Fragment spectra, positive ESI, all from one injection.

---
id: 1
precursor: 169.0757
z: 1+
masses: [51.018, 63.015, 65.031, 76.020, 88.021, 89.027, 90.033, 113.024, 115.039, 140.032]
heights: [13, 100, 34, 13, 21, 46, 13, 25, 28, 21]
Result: Composition C11H9N2+; not identified further. This scan alone may not settle the call. Much of the strong signal is not assigned to this ion. RT 63 s.

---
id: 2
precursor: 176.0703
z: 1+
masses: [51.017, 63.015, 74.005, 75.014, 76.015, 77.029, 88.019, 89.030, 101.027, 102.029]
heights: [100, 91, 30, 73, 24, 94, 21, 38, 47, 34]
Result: Composition C10H10NO2+; not identified further. This scan alone may not settle the call. Much of the strong signal is not assigned to this ion. RT 63 s.

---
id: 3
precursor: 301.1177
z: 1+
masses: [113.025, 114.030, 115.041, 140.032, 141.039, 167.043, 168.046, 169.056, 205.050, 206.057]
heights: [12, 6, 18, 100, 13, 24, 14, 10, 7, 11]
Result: Likely formula C16H16N2O4 ([M+H]+, ion C16H17N2O4+). This scan alone may not settle the call. RT 60 s.
Peak assignments: 205.050 C11H9O4+ | 140.032 C6H6NO3+
Structure candidates for C16H16N2O4 [M+H]+, most likely first: 3,4,5-trihydroxy-1-(9H-pyrido[3,4-b]indol-1-yl)pentan-1-one, O=C(CC(O)C(O)CO)c1nccc2c1[nH]c1ccccc12 0.42 | none of these 0.58

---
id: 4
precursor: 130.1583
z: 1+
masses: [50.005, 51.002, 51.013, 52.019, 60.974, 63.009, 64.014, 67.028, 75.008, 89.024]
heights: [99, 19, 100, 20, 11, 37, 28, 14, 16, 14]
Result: Composition C8H20N+; not identified further. Much of the strong signal is not assigned to this ion. RT 50 s.

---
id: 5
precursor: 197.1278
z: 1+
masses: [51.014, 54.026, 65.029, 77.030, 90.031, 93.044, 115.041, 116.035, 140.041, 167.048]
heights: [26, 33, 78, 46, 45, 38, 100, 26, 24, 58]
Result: Best ion formula, uncertain: C10H17N2O2+. This scan alone may not settle the call. Much of the strong signal is not assigned to this ion. RT 54 s.

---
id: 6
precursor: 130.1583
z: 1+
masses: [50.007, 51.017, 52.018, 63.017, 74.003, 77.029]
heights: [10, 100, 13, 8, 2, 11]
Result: Composition C8H20N+; not identified further. Much of the strong signal is not assigned to this ion. RT 57 s.

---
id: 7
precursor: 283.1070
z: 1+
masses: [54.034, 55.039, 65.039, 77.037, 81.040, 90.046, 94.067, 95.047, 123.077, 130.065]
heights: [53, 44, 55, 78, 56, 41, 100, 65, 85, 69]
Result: Best ion formula, uncertain: C16H15N2O3+. This scan alone may not settle the call. RT 53 s.

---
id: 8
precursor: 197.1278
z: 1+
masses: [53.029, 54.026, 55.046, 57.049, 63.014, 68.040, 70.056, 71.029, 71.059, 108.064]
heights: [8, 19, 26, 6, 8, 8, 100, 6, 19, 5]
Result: Best ion formula, uncertain: C10H17N2O2+. This scan alone may not settle the call. Much of the strong signal is not assigned to this ion. RT 58 s.

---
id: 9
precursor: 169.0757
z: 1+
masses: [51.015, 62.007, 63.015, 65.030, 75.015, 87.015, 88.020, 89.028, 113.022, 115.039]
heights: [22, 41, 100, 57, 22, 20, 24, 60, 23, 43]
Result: Composition C11H9N2+; not identified further. This scan alone may not settle the call. Much of the strong signal is not assigned to this ion. RT 64 s.

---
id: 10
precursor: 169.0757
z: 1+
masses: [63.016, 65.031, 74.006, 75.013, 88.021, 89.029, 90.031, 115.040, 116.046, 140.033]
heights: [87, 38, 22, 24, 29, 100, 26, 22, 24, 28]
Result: Composition C11H9N2+; not identified further. This scan alone may not settle the call. Much of the strong signal is not assigned to this ion. RT 62 s.

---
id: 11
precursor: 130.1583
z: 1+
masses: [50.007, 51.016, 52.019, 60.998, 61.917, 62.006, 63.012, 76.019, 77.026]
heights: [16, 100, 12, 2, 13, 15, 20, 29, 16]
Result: Composition C8H20N+; not identified further. Much of the strong signal is not assigned to this ion. RT 59 s.

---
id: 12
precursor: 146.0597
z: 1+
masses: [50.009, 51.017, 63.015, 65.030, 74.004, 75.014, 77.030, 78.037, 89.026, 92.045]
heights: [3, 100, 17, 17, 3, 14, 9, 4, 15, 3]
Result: Composition C9H8NO+; not identified further. Much of the strong signal is not assigned to this ion. RT 62 s.

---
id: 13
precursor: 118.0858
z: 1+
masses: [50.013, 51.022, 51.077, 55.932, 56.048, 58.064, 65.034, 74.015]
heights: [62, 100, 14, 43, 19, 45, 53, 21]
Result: Composition C5H12NO2+; not identified further. This scan alone may not settle the call. Much of the strong signal is not assigned to this ion. RT 50 s.

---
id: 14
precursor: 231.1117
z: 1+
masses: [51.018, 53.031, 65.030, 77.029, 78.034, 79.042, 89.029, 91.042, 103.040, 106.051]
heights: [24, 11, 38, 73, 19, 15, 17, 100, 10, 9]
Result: Best ion formula, uncertain: C13H15N2O2+. Much of the strong signal is not assigned to this ion. RT 55 s.

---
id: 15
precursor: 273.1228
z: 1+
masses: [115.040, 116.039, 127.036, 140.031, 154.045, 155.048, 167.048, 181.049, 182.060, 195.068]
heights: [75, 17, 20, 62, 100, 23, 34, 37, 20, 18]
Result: Composition C15H17N2O3+; not identified further. This scan alone may not settle the call. Much of the strong signal is not assigned to this ion. RT 59 s.

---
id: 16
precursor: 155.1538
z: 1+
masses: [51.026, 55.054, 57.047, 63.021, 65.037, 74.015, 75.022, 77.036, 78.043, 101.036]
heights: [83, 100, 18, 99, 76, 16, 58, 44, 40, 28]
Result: Best ion formula, uncertain: C9H19N2+. RT 56 s.

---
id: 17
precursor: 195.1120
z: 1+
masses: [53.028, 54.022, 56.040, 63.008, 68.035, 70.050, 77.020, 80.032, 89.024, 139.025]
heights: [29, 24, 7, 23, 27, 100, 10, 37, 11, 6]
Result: Best ion formula, uncertain: C10H15N2O2+. This scan alone may not settle the call. Much of the strong signal is not assigned to this ion. RT 51 s.

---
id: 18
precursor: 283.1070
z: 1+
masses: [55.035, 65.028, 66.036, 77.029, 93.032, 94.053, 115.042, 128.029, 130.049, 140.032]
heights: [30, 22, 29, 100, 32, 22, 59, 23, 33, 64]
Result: Best ion formula, uncertain: C16H15N2O3+. This scan alone may not settle the call. Much of the strong signal is not assigned to this ion. RT 53 s.

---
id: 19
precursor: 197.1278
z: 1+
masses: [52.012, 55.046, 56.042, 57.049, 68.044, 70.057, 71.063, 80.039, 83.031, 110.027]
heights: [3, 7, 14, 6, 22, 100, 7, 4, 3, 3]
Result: Best ion formula, uncertain: C10H17N2O2+. This scan alone may not settle the call. Much of the strong signal is not assigned to this ion. RT 59 s.

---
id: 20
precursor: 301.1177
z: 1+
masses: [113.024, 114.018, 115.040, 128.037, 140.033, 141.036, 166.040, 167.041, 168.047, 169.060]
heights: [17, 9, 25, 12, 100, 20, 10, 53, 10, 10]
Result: Likely formula C16H16N2O4 ([M+H]+, ion C16H17N2O4+). This scan alone may not settle the call. RT 61 s.
Peak assignments: 169.060 C7H9N2O3+ | 140.033 C6H6NO3+ | 115.040 C5H7O3+ | 114.018 C4H4NO3+ | 113.024 C5H5O3+
Structure candidates for C16H16N2O4 [M+H]+, most likely first: 3,4,5-trihydroxy-1-(9H-pyrido[3,4-b]indol-1-yl)pentan-1-one, O=C(CC(O)C(O)CO)c1nccc2c1[nH]c1ccccc12 0.42 | none of these 0.58

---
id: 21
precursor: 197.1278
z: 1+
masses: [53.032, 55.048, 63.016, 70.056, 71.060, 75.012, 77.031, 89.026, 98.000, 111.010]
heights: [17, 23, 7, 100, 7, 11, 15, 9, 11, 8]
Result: Best ion formula, uncertain: C10H17N2O2+. This scan alone may not settle the call. Much of the strong signal is not assigned to this ion. RT 60 s.

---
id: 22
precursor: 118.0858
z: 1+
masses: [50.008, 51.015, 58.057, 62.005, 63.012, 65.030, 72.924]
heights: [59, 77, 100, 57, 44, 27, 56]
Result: Composition C5H12NO2+; not identified further. This scan alone may not settle the call. Much of the strong signal is not assigned to this ion. RT 52 s.

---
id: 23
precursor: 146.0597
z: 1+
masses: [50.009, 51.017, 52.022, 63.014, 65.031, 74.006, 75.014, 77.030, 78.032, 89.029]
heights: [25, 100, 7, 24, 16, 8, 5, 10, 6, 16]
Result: Composition C9H8NO+; not identified further. Much of the strong signal is not assigned to this ion. RT 62 s.

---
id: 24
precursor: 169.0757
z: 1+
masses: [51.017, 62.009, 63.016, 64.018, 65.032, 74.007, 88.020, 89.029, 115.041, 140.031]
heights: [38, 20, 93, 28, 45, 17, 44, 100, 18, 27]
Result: Composition C11H9N2+; not identified further. This scan alone may not settle the call. Much of the strong signal is not assigned to this ion. RT 62 s.

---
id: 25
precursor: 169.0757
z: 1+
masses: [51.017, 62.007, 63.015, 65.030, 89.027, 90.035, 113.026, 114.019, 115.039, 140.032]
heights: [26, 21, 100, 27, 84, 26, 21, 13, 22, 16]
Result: Composition C11H9N2+; not identified further. This scan alone may not settle the call. Much of the strong signal is not assigned to this ion. RT 64 s.

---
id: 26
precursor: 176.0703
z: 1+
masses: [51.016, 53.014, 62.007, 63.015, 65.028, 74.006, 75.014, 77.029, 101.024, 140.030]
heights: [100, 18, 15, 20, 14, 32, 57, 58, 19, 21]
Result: Best ion formula, uncertain: C10H10NO2+. This scan alone may not settle the call. Much of the strong signal is not assigned to this ion. RT 62 s.

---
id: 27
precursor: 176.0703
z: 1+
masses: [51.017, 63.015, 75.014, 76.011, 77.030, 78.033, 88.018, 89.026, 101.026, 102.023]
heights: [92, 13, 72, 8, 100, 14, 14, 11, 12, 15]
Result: Composition C10H10NO2+; not identified further. This scan alone may not settle the call. Much of the strong signal is not assigned to this ion. RT 62 s.

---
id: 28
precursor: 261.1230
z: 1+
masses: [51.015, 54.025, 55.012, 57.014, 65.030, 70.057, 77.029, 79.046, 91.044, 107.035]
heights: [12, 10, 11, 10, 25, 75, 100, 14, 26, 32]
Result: Composition C14H17N2O3+; not identified further. This scan alone may not settle the call. Much of the strong signal is not assigned to this ion. RT 57 s.

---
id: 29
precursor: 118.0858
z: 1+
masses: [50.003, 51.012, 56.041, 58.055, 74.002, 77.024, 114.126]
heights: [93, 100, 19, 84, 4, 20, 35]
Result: Composition C5H12NO2+; not identified further. This scan alone may not settle the call. Much of the strong signal is not assigned to this ion. RT 51 s.

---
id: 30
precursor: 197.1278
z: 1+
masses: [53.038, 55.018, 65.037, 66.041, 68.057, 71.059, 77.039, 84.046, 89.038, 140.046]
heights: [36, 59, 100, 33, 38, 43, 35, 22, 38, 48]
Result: Best ion formula, uncertain: C10H17N2O2+. This scan alone may not settle the call. RT 53 s.
Peak assignments: 89.038 C7H5+ | 77.039 C6H5+ | 71.059 C3H7N2+ | 65.037 C5H5+ | 55.018 C3H3O+ | 53.038 C4H5+

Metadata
Organism: Antarctic bacteria
Instrument: Agilent QTOF
Study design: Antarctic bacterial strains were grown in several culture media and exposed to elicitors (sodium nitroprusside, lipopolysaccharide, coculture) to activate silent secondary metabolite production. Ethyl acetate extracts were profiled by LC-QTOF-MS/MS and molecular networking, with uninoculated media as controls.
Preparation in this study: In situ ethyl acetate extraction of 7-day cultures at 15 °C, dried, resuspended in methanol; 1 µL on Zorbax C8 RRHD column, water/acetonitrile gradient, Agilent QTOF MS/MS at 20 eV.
Medium: IMA
Title: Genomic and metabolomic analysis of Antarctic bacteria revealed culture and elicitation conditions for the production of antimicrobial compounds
Keywords: Metabolome, Antarctic, Bacteria
Accession: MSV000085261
